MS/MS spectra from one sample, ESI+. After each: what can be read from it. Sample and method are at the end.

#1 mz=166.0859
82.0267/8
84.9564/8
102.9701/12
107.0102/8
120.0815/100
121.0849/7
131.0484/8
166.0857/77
[M+H]+ of C9H11NO2; best candidate, uncertain: Phenylalanine, NC(Cc1ccccc1)C(=O)O. This scan alone may not settle the call. Confidence 0.58. RT 0.9 min.
Possible structures for C9H11NO2 [M+H]+ (probability): Phenylalanine, NC(Cc1ccccc1)C(=O)O, p=58%; not listed, p=42%
Assigned peaks: 120.0815 C8H10N+ (CH2O2 lost); 131.0484 C9H7O+ (H2O + NH3 lost); 166.0857 precursor

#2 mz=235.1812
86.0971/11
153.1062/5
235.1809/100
Likely formula C14H22N2O ([M+H]+, ion C14H23N2O+). This scan alone may not settle the call. Confidence 0.92. RT 1.0 min.
Assigned peaks: 86.0971 C5H12N+; 235.1809 precursor

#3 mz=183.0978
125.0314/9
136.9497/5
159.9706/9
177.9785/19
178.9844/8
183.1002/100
Best ion formula, uncertain: C6H11N6O+. This scan alone may not settle the call. RT 1.8 min.

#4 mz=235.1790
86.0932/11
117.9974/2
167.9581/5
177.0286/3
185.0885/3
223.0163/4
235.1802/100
Composition C14H23N2O+; not identified further. This scan alone may not settle the call. RT 2.1 min.

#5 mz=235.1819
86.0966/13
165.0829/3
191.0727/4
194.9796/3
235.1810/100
Likely formula C14H22N2O ([M+H]+, ion C14H23N2O+). This scan alone may not settle the call. Confidence 0.91. RT 2.2 min.
Assigned peaks: 86.0966 C5H12N+; 235.1810 precursor

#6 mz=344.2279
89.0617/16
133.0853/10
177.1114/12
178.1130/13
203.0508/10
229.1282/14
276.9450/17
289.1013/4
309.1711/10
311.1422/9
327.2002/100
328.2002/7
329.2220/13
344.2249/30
[M+NH4]+ of C14H30O8: heptaethylene glycol, OCCOCCOCCOCCOCCOCCOCCO. Likely class: Organooxygen compounds. This scan alone may not settle the call. Confidence 0.91. RT 2.5 min.
Possible structures for C14H30O8 [M+NH4]+ (probability): heptaethylene glycol, OCCOCCOCCOCCOCCOCCOCCO, p=91%; not listed, p=9%
Assigned peaks: 133.0853 C6H13O3+ (*CCOCCOCCO); 177.1114 C8H17O4+ (*CCOCCOCCOCCO); 327.2002 C14H31O8+ (NH3 lost); 344.2249 precursor

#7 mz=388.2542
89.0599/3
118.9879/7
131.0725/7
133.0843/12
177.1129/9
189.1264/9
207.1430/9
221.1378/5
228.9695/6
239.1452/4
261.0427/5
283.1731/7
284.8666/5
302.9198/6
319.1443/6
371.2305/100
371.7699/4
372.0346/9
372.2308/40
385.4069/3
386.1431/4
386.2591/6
Composition C16H38NO9+; not identified further. This scan alone may not settle the call. RT 2.6 min.

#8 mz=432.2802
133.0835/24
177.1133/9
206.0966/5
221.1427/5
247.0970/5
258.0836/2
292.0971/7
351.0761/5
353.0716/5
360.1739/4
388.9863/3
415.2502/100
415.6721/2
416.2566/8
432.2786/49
Best ion formula, uncertain: C18H42NO10+. This ion alone may not settle the call. Confidence 0.87. RT 2.8 min.
Assigned peaks: 177.1133 C8H17O4+; 415.2502 C18H39O10+ (NH3 lost); 432.2786 precursor

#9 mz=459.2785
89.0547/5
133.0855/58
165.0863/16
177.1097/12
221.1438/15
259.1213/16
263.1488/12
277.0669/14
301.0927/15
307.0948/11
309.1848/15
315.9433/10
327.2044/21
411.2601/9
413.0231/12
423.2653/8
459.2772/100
Composition C20H43O11+; not identified further. This scan alone may not settle the call. RT 2.8 min.

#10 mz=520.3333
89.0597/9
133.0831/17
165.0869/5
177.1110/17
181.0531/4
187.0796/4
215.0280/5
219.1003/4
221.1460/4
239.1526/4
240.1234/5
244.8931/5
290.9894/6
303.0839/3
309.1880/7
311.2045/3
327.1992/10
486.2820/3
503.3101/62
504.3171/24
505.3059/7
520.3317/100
Best ion formula, uncertain: C22H50NO12+. This scan alone may not settle the call. RT 2.9 min.

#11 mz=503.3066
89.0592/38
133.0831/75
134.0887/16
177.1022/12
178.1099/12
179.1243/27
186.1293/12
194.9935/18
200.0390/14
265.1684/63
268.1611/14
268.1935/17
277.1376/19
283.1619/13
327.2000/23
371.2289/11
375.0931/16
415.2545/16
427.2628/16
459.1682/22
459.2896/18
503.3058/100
Best ion formula, uncertain: C22H47O12+. This scan alone may not settle the call. Much of the strong signal is not assigned to this ion. RT 3.0 min.

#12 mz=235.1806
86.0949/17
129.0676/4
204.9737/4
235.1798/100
Composition C14H23N2O+; not identified further. This scan alone may not settle the call. RT 3.0 min.

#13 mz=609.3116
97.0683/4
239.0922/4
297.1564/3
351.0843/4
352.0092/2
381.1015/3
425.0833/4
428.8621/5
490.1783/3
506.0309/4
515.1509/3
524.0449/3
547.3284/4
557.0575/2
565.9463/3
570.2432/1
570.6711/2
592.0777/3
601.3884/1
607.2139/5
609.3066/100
Best ion formula, uncertain: C26H50NaO14+. This ion alone may not settle the call. RT 3.0 min.

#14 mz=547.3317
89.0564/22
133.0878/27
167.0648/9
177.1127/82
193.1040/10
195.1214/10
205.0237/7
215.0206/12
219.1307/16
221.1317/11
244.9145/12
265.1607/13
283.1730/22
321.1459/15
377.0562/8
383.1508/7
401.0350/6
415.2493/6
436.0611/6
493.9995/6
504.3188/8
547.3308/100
Likely dodecaethylene glycol, OCCOCCOCCOCCOCCOCCOCCOCCOCCOCCOCCOCCO (C24H50O13, [M+H]+). RT 3.0 min.

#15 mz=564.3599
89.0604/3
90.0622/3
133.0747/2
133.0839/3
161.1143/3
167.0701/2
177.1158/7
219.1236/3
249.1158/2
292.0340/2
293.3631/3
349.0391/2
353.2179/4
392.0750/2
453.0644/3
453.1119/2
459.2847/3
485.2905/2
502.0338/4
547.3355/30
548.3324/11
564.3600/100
Composition C24H54NO13+; not identified further. This scan alone may not settle the call. Confidence 0.98. RT 3.0 min.
Assigned peaks: 89.0604 C4H9O2+; 167.0701 C9H11O3+; 177.1158 C11H15NO+•; 219.1236 C10H19O5+; 459.2847 C23H41NO8+•; 547.3355 C24H51O13+ (NH3 lost); 564.3600 precursor

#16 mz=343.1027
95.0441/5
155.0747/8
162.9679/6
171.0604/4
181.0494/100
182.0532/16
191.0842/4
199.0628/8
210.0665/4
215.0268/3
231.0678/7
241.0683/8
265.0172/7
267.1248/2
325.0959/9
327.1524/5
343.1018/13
Composition C15H19O9+; not identified further. This scan alone may not settle the call. Confidence 0.95. RT 3.0 min.
Possible structures for C15H20O10 [M+H-H2O]+ (probability): COc1cc(C(=O)OCC2OC(O)C(O)C(O)C2O)cc(OC)c1O, p=27%; Benzoic acid + 1O, 2MeO, O-Hex, COc1cc(C(=O)OC2OC(CO)C(O)C(O)C2O)cc(OC)c1O, p=6%; not listed, p=67%
Assigned peaks: 181.0494 C9H9O4+; 343.1018 precursor

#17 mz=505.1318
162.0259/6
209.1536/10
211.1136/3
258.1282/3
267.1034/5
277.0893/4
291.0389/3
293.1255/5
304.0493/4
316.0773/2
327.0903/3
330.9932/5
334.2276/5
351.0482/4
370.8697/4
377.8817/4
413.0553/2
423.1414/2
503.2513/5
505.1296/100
Best ion formula, uncertain: C22H26NaO12+. This scan alone may not settle the call. RT 3.0 min.

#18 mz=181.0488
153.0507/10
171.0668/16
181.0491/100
Best ion formula, uncertain: C9H9O4+. This scan alone may not settle the call. RT 3.1 min.

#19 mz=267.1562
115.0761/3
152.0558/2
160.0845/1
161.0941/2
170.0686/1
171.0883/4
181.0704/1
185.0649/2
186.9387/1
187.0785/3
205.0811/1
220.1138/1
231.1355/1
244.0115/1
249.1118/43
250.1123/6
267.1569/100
Best ion formula, uncertain: C13H24NaO4+. This scan alone may not settle the call. RT 3.1 min.

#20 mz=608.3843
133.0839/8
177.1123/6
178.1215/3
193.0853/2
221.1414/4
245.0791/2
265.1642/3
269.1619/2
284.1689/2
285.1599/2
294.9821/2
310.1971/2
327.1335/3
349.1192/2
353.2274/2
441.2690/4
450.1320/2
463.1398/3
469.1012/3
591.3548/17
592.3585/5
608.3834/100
Best ion formula, uncertain: C26H58NO14+. Confidence 0.89. RT 3.1 min.
Assigned peaks: 177.1123 C8H17O4+; 178.1215 C11H16NO+; 193.0853 C11H13O3+; 221.1414 C13H19NO2+•; 245.0791 C14H13O4+; 265.1642 C12H25O6+; 269.1619 C14H23NO4+•; 284.1689 C11H26NO7+; 327.1335 C15H21NO7+•; 591.3548 C26H55O14+ (NH3 lost); 608.3834 precursor

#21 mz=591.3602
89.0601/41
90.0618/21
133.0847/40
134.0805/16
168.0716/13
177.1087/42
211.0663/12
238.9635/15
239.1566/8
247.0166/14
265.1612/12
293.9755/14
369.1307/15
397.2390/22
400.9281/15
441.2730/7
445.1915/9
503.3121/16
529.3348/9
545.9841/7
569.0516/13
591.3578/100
Best ion formula, uncertain: C26H55O14+. RT 3.1 min.

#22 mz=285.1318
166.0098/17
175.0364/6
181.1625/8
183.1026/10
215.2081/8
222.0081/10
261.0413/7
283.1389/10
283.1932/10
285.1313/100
Composition C12H22NaO6+; not identified further. This ion alone may not settle the call. RT 3.2 min.

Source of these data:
Species: Homo sapiens
Instrument: maXis
Preparation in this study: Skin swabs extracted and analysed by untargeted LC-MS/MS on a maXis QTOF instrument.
Material: skin swab
Clinical group: healthy
Dataset: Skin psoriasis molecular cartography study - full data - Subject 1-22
